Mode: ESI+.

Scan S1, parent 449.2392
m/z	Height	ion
55.0547	54	C4H7+
70.0654	54	C4H8N+
72.0810	997	C4H10N+
73.0287	23
73.0844	21
86.0964	121	C5H12N+
89.0597	52
120.0809	45	C8H10N+
133.0862	24
171.1492	28
195.0659	30
301.0943	42
316.1176	111	C17H18NO5+
333.1440	648	C17H21N2O5+
334.1274	999
335.1312	90
350.1715	70	C17H24N3O5+ (C5H9NO lost)
449.2375	77	precursor
Interpretation: Ion formula probably C22H33N4O6+. Another ion of the same compound would help confirm this. Observed at 145 s.

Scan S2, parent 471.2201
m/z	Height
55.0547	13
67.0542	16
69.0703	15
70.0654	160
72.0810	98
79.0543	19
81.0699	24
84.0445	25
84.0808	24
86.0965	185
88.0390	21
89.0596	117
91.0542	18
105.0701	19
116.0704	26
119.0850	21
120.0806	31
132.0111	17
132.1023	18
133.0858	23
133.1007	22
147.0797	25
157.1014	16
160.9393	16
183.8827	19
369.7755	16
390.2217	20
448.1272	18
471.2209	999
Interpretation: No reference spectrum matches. No formula scored well. By mass alone: 157.1014 C12H13+, 133.1007 C10H13+, 132.1023 C6H14NO2+, 120.0806 C8H10N+, 119.0850 C9H11+, 116.0704 C5H10NO2+, 105.0701 C8H9+, 91.0542 C7H7+, 89.0596 C4H9O2+, 88.0390 C3H6NO2+, 86.0965 C5H12N+, 84.0808 C5H10N+, 84.0445 C4H6NO+, 81.0699 C6H9+, 79.0543 C6H7+, 72.0810 C4H10N+, 70.0654 C4H8N+, 69.0703 C5H9+, 67.0542 C5H7+, 55.0547 C4H7+. Observed at 145 s.

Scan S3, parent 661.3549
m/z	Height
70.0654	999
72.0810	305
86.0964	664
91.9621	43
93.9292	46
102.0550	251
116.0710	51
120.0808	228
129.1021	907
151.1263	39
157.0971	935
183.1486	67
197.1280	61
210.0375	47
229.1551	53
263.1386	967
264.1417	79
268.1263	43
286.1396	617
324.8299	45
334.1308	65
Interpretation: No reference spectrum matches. No formula scored well. By mass alone: 120.0808 C8H10N+, 116.0710 C5H10NO2+, 102.0550 C4H8NO2+, 86.0964 C5H12N+, 72.0810 C4H10N+, 70.0654 C4H8N+. Observed at 149 s.

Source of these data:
Source given for the study: environmental samples
Acquired on: Q Exactive
Preparation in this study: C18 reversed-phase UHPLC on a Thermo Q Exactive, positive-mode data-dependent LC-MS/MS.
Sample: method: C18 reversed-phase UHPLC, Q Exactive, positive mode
Data set: EMP 500 Metabolomics
Keywords: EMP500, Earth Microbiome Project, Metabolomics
